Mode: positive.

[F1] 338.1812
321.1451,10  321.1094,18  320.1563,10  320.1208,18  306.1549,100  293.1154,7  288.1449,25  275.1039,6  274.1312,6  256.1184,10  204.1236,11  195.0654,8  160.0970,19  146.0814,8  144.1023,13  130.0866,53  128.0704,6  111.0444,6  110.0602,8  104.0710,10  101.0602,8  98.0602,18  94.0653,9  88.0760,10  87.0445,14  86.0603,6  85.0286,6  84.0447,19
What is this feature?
C14H28NO8+; most likely C14H27NO8 as [M+H]+. No structure assigned. Retention time: 119 s.
Fragment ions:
84.0447: C4H6NO+
85.0286: C4H5O2+
86.0603: C4H8NO+
87.0445: C4H7O2+
88.0760: C4H10NO+
94.0653: C6H8N+
98.0602: C5H8NO+
101.0602: C5H9O2+
104.0710: C4H10NO2+
110.0602: C6H8NO+
111.0444: C6H7O2+
128.0704: C6H10NO2+
130.0866: C6H12NO2+
144.1023: C7H14NO2+ (C7H14O6 lost)
146.0814: C6H12NO3+ (C8H16O5 lost)
160.0970: C7H14NO3+ (C7H14O5 lost)
204.1236: C9H18NO4+ (C5H10O4 lost)
256.1184: C12H18NO5+ (C2H10O3 lost)
288.1449: C13H22NO6+ (CH6O2 lost)
306.1549: C13H24NO7+ (CH4O lost)

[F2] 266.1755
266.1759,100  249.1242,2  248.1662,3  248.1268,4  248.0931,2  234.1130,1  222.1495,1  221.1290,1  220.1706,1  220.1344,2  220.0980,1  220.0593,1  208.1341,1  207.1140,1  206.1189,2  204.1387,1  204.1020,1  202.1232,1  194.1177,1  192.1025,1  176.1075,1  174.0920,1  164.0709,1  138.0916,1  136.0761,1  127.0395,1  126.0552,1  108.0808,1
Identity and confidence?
Ion formula probably C15H24NO3+. Retention time: 123 s.
Fragment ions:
108.0808: C7H10N+ (C8H14O3 lost)
126.0552: C6H8NO2+ (C9H16O lost)
127.0395: C6H7O3+ (C9H17N lost)
136.0761: C8H10NO+ (C7H14O2 lost)
138.0916: C8H12NO+ (C7H12O2 lost)
164.0709: C9H10NO2+ (C6H14O lost)
176.1075: C11H14NO+ (C4H10O2 lost)
192.1025: C11H14NO2+ (C4H10O lost)
194.1177: C11H16NO2+ (C4H8O lost)
202.1232: C13H16NO+ (C2H8O2 lost)
204.1020: C12H14NO2+ (C3H10O lost)
204.1387: C13H18NO+ (C2H6O2 lost)
206.1189: C12H16NO2+ (C3H8O lost)
208.1341: C12H18NO2+ (C3H6O lost)
220.1344: C13H18NO2+ (C2H6O lost)
220.1706: C14H22NO+ (CH2O2 lost)
222.1495: C13H20NO2+ (C2H4O lost)
266.1759: C15H24NO3+ (precursor)

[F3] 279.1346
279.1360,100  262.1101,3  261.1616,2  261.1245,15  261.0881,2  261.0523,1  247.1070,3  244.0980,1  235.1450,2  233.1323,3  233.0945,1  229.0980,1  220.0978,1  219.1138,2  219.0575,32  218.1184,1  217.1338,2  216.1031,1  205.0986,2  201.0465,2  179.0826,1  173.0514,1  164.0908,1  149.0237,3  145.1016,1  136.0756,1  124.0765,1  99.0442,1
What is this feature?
Ion formula C14H19N2O4+; adduct and structure open. This scan alone may not settle the call. Retention time: 126 s.

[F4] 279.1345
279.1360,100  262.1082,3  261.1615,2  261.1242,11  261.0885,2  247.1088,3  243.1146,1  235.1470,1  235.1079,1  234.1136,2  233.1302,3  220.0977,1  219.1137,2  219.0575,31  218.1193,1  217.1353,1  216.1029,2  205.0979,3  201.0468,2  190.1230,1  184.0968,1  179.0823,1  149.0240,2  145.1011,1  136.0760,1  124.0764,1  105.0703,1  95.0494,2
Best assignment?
Ion formula C14H19N2O4+; adduct and structure open. This scan alone may not settle the call. Retention time: 132 s.

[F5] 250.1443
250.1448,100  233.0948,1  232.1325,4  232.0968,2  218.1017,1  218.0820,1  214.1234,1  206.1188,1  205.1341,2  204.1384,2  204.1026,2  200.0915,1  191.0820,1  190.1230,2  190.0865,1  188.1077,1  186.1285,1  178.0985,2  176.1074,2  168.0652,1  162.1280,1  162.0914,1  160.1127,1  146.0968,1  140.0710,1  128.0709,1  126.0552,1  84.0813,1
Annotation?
Ion formula C14H20NO3+; adduct and structure open. Retention time: 124 s.
Fragment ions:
84.0813: C5H10N+ (C9H10O3 lost)
126.0552: C6H8NO2+ (C8H12O lost)
128.0709: C6H10NO2+ (C8H10O lost)
140.0710: C7H10NO2+ (C7H10O lost)
146.0968: C10H12N+ (C4H8O3 lost)
160.1127: C11H14N+ (C3H6O3 lost)
162.0914: C10H12NO+ (C4H8O2 lost)
162.1280: C11H16N+ (C3H4O3 lost)
168.0652: C8H10NO3+ (C6H10 lost)
176.1074: C11H14NO+ (C3H6O2 lost)
178.0985: C11H14O2+•
186.1285: C13H16N+ (CH2O2 + H2O lost)
188.1077: C12H14NO+ (C2H6O2 lost)
190.0865: C11H12NO2+ (C3H8O lost)
190.1230: C12H16NO+ (C2H4O2 lost)
204.1026: C12H14NO2+ (C2H6O lost)
204.1384: C13H18NO+ (CH2O2 lost)
206.1188: C12H16NO2+ (C2H4O lost)
214.1234: C14H16NO+ (2 H2O lost)
250.1448: C14H20NO3+ (precursor)

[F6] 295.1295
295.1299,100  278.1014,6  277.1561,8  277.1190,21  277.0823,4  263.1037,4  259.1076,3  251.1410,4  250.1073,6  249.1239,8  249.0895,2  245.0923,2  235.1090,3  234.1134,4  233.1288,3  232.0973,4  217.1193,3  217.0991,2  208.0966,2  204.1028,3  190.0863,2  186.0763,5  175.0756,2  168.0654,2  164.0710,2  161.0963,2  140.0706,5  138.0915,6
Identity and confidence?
C14H19N2O5+; most likely C14H18N2O5 as [M+H]+. No structure assigned. Retention time: 133 s.
Fragment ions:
138.0915: C8H12NO+ (C6H7NO4 lost)
140.0706: C7H10NO2+ (C7H9NO3 lost)
161.0963: C11H13O+ (C3H6N2O4 lost)
164.0710: C9H10NO2+ (C5H9NO3 lost)
168.0654: C8H10NO3+ (C6H9NO2 lost)
175.0756: C11H11O2+ (C3H8N2O3 lost)
186.0763: C8H12NO4+ (C6H7NO lost)
190.0863: C11H12NO2+ (C3H7NO3 lost)
204.1028: C12H14NO2+ (C2H5NO3 lost)
208.0966: C11H14NO3+ (C3H5NO2 lost)
232.0973: C13H14NO3+ (CH5NO2 lost)
233.1288: C13H17N2O2+ (CH2O3 lost)
234.1134: C13H16NO3+ (CH3NO2 lost)
235.1090: C12H15N2O3+ (C2H4O2 lost)
245.0923: C13H13N2O3+ (CH6O2 lost)
249.1239: C13H17N2O3+ (CH2O2 lost)
250.1073: C13H16NO4+ (CH3NO lost)
259.1076: C14H15N2O3+ (2 H2O lost)
263.1037: C13H15N2O4+ (CH4O lost)
277.1190: C14H17N2O4+ (H2O lost)
295.1299: C14H19N2O5+ (precursor)
Chance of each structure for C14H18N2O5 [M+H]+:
0.07 NC(=O)C(CCC(=O)O)N1C(=O)C2C3CCC(C3)C2C1=O
0.06 NC(=O)CCC(C(=O)O)N1C(=O)C2C3CCC(C3)C2C1=O
0.87 other

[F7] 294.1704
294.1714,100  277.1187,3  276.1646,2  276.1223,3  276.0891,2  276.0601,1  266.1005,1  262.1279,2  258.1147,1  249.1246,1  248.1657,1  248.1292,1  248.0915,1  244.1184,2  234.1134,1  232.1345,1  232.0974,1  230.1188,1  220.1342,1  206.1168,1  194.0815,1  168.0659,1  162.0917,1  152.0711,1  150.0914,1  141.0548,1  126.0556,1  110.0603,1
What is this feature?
Ion formula probably C16H24NO4+. Retention time: 131 s.
Fragment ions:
110.0603: C6H8NO+ (C10H16O3 lost)
126.0556: C6H8NO2+ (C10H16O2 lost)
141.0548: C7H9O3+ (C9H15NO lost)
150.0914: C9H12NO+ (C7H12O3 lost)
152.0711: C8H10NO2+ (C8H14O2 lost)
162.0917: C10H12NO+ (C6H12O3 lost)
168.0659: C8H10NO3+ (C8H14O lost)
194.0815: C10H12NO3+ (C6H12O lost)
220.1342: C13H18NO2+ (C3H6O2 lost)
230.1188: C14H16NO2+ (C2H8O2 lost)
232.0974: C13H14NO3+ (C3H10O lost)
232.1345: C14H18NO2+ (C2H6O2 lost)
234.1134: C13H16NO3+ (C3H8O lost)
248.1292: C14H18NO3+ (C2H6O lost)
248.1657: C15H22NO2+ (CH2O2 lost)
294.1714: C16H24NO4+ (precursor)

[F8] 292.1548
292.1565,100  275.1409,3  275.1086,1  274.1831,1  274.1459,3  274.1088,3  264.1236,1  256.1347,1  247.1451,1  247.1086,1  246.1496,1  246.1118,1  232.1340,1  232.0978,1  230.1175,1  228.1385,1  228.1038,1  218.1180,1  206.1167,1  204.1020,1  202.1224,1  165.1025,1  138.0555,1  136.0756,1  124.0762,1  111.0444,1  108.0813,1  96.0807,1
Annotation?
C16H22NO4+; most likely C16H21NO4 as [M+H]+. No structure assigned. Retention time: 129 s.
Fragment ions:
96.0807: C6H10N+ (C10H12O4 lost)
108.0813: C7H10N+ (C9H12O4 lost)
111.0444: C6H7O2+ (C10H15NO2 lost)
124.0762: C7H10NO+ (C9H12O3 lost)
136.0756: C8H10NO+ (C8H12O3 lost)
138.0555: C7H8NO2+ (C9H14O2 lost)
202.1224: C13H16NO+ (C3H6O3 lost)
204.1020: C12H14NO2+ (C4H8O2 lost)
218.1180: C13H16NO2+ (C3H6O2 lost)
228.1385: C15H18NO+ (CH2O2 + H2O lost)
230.1175: C14H16NO2+ (C2H6O2 lost)
232.0978: C13H14NO3+ (C3H8O lost)
232.1340: C14H18NO2+ (C2H4O2 lost)
246.1496: C15H20NO2+ (CH2O2 lost)
264.1236: C14H18NO4+ (C2H4 lost)
292.1565: C16H22NO4+ (precursor)
Chance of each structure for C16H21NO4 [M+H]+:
0.20 4-cyano-4-(3,4-dimethoxyphenyl)-5-methylhexanoic acid, COc1ccc(C(C#N)(CCC(=O)O)C(C)C)cc1OC
0.80 other

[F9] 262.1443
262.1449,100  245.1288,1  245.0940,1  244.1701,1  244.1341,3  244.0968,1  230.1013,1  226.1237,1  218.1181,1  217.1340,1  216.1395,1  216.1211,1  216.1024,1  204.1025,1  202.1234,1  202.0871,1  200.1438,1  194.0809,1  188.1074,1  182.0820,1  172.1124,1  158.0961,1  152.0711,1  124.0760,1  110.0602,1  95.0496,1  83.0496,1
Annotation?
C15H20NO3+; most likely C15H19NO3 as [M+H]+. No structure assigned. Retention time: 133 s.
Fragment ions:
83.0496: C5H7O+ (C10H13NO2 lost)
95.0496: C6H7O+ (C9H13NO2 lost)
110.0602: C6H8NO+ (C9H12O2 lost)
124.0760: C7H10NO+ (C8H10O2 lost)
152.0711: C8H10NO2+ (C7H10O lost)
158.0961: C11H12N+ (C4H8O3 lost)
172.1124: C12H14N+ (C3H6O3 lost)
182.0820: C9H12NO3+ (C6H8 lost)
188.1074: C12H14NO+ (C3H6O2 lost)
194.0809: C10H12NO3+ (C5H8 lost)
200.1438: C14H18N+ (CH2O3 lost)
202.0871: C12H12NO2+ (C3H8O lost)
202.1234: C13H16NO+ (C2H4O2 lost)
204.1025: C12H14NO2+ (C3H6O lost)
216.1024: C13H14NO2+ (C2H6O lost)
216.1395: C14H18NO+ (CH2O2 lost)
218.1181: C13H16NO2+ (C2H4O lost)
226.1237: C15H16NO+ (2 H2O lost)
244.1341: C15H18NO2+ (H2O lost)
262.1449: C15H20NO3+ (precursor)
Chance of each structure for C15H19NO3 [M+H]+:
0.21 O=C1CC2C(=CCN3C(=O)CC4CCCCC423)CO1
0.08 CC1=C2C3OC(=O)C(C)C3CCC2(C)C=CC1=NO
0.05 CC1=C2CC34OC3(C)CC3NC34C(C)CC2OC1=O
0.03 O=C1C=C2CCN3C(=O)CC4CCCCC43C2CO1
0.63 other

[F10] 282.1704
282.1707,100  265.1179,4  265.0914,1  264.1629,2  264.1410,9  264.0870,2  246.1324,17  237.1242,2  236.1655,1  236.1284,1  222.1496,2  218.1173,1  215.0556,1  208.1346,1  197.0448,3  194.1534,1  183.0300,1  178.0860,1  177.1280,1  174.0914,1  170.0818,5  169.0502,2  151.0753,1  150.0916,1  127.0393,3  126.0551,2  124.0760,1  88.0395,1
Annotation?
Ion formula probably C15H24NO4+. Retention time: 122 s.

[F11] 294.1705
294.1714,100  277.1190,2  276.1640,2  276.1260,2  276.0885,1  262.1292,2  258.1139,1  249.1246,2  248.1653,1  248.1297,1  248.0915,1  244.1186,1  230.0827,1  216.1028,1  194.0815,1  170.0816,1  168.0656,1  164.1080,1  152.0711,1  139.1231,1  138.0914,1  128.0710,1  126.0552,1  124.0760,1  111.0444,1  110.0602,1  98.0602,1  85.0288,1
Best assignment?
Ion formula probably C16H24NO4+. Retention time: 125 s.
Fragment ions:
85.0288: C4H5O2+
98.0602: C5H8NO+ (C11H16O3 lost)
110.0602: C6H8NO+ (C10H16O3 lost)
111.0444: C6H7O2+ (C10H17NO2 lost)
124.0760: C7H10NO+ (C9H14O3 lost)
126.0552: C6H8NO2+ (C10H16O2 lost)
128.0710: C6H10NO2+ (C10H14O2 lost)
138.0914: C8H12NO+ (C8H12O3 lost)
152.0711: C8H10NO2+ (C8H14O2 lost)
164.1080: C10H14NO+ (C6H10O3 lost)
168.0656: C8H10NO3+ (C8H14O lost)
170.0816: C8H12NO3+ (C8H12O lost)
194.0815: C10H12NO3+ (C6H12O lost)
216.1028: C13H14NO2+ (C3H10O2 lost)
248.1653: C15H22NO2+ (CH2O2 lost)
294.1714: C16H24NO4+ (precursor)

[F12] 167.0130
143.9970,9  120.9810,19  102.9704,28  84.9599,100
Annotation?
Likely inorganic or metal-containing ion. Retention time: 124 s.

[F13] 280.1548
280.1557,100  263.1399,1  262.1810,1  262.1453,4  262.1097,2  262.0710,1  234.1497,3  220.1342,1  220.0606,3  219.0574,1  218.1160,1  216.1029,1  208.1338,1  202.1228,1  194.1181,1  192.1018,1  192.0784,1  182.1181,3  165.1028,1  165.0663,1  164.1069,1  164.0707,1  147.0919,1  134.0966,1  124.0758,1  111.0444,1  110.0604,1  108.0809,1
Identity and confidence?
Ion formula C15H22NO4+; adduct and structure open. Retention time: 121 s.
Fragment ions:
108.0809: C7H10N+ (C8H12O4 lost)
110.0604: C6H8NO+ (C9H14O3 lost)
111.0444: C6H7O2+ (C9H15NO2 lost)
124.0758: C7H10NO+ (C8H12O3 lost)
134.0966: C9H12N+ (C6H10O4 lost)
164.0707: C9H10NO2+ (C6H12O2 lost)
164.1069: C10H14NO+ (C5H8O3 lost)
182.1181: C10H16NO2+ (C5H6O2 lost)
192.0784: C11H12O3+•
192.1018: C11H14NO2+ (C4H8O2 lost)
194.1181: C11H16NO2+ (C4H6O2 lost)
202.1228: C13H16NO+ (C2H6O3 lost)
208.1338: C12H18NO2+ (C3H4O2 lost)
216.1029: C13H14NO2+ (C2H8O2 lost)
220.1342: C13H18NO2+ (C2H4O2 lost)
234.1497: C14H20NO2+ (CH2O2 lost)
280.1557: C15H22NO4+ (precursor)

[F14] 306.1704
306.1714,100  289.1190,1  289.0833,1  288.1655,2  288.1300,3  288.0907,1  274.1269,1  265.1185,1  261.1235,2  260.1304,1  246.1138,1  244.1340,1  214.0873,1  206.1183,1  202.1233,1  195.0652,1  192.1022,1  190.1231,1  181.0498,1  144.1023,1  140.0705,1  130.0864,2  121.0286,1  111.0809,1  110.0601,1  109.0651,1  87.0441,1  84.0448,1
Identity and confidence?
Ion formula probably C17H24NO4+. Retention time: 131 s.
Fragment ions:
84.0448: C4H6NO+
87.0441: C4H7O2+
109.0651: C7H9O+ (C10H15NO3 lost)
110.0601: C6H8NO+ (C11H16O3 lost)
111.0809: C7H11O+ (C10H13NO3 lost)
121.0286: C7H5O2+ (C10H19NO2 lost)
130.0864: C6H12NO2+ (C11H12O2 lost)
140.0705: C7H10NO2+ (C10H14O2 lost)
144.1023: C7H14NO2+ (C10H10O2 lost)
181.0498: C9H9O4+ (C8H15N lost)
190.1231: C12H16NO+ (C5H8O3 lost)
192.1022: C11H14NO2+ (C6H10O2 lost)
195.0652: C10H11O4+ (C7H13N lost)
202.1233: C13H16NO+ (C4H8O3 lost)
206.1183: C12H16NO2+ (C5H8O2 lost)
244.1340: C15H18NO2+ (C2H6O2 lost)
246.1138: C14H16NO3+ (C3H8O lost)
306.1714: C17H24NO4+ (precursor)
Chance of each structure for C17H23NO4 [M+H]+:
0.10 Lunacridine, COc1c(CC(O)C(C)C)c(=O)n(C)c2c(OC)cccc12
0.90 other

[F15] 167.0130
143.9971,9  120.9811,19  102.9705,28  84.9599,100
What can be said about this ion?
Likely inorganic or metal-containing ion. Retention time: 131 s.

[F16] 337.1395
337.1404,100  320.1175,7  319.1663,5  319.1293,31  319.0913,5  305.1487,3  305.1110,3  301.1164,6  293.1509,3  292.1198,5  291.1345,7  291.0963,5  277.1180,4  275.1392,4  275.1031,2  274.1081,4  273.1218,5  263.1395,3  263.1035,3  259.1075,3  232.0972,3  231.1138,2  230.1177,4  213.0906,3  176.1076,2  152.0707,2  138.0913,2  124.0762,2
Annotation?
C16H21N2O6+; most likely C16H20N2O6 as [M+H]+. No structure assigned. Retention time: 131 s.
Fragment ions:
124.0762: C7H10NO+
138.0913: C8H12NO+ (C8H9NO5 lost)
152.0707: C8H10NO2+ (C8H11NO4 lost)
176.1076: C11H14NO+ (C5H7NO5 lost)
213.0906: C14H13O2+ (C2H8N2O4 lost)
230.1177: C14H16NO2+ (C2H5NO4 lost)
231.1138: C13H15N2O2+ (C3H6O4 lost)
232.0972: C13H14NO3+ (C3H7NO3 lost)
259.1075: C14H15N2O3+ (C2H6O3 lost)
263.1035: C13H15N2O4+ (C3H6O2 lost)
263.1395: C14H19N2O3+ (C2H2O3 lost)
273.1218: C12H19NO6+•
274.1081: C15H16NO4+ (CH5NO2 lost)
275.1031: C14H15N2O4+ (C2H6O2 lost)
275.1392: C15H19N2O3+ (CH2O3 lost)
277.1180: C14H17N2O4+ (C2H4O2 lost)
291.1345: C15H19N2O4+ (CH2O2 lost)
293.1509: C15H21N2O4+ (CO2 lost)
319.1293: C16H19N2O5+ (H2O lost)
337.1404: C16H21N2O6+ (precursor)

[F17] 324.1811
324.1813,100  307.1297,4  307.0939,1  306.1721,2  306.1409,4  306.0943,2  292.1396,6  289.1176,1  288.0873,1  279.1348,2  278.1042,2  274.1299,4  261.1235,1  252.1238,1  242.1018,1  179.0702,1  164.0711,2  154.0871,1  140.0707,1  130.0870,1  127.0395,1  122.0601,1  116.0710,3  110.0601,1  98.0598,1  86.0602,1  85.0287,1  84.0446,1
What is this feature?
Ion formula probably C17H26NO5+. This scan alone may not settle the call. Retention time: 122 s.

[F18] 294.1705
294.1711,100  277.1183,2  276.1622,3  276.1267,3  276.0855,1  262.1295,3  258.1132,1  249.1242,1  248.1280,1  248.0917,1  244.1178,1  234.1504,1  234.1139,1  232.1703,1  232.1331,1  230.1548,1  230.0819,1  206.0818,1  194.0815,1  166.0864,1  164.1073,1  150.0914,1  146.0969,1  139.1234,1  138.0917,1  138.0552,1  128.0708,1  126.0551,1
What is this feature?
Ion formula probably C16H24NO4+. Retention time: 118 s.

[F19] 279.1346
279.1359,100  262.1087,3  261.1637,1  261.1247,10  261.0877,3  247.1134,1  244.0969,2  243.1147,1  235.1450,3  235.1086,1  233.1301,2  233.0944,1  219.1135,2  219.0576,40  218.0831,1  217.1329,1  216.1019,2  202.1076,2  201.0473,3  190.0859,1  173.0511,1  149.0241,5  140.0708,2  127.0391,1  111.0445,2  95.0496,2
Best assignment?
Ion formula probably C14H19N2O4+. This scan alone may not settle the call. Retention time: 119 s.

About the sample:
Source given for the study: environmental samples
Mass spectrometer: Q Exactive
Study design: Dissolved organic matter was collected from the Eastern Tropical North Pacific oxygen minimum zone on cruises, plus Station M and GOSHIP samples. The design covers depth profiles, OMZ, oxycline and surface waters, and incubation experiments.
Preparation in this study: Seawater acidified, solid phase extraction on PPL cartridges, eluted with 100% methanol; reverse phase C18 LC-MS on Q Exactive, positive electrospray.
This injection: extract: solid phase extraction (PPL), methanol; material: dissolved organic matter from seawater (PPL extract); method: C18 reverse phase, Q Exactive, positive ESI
Project: Lab ETNP 2017 and 2018
Tags: DOM, marine metabolomes
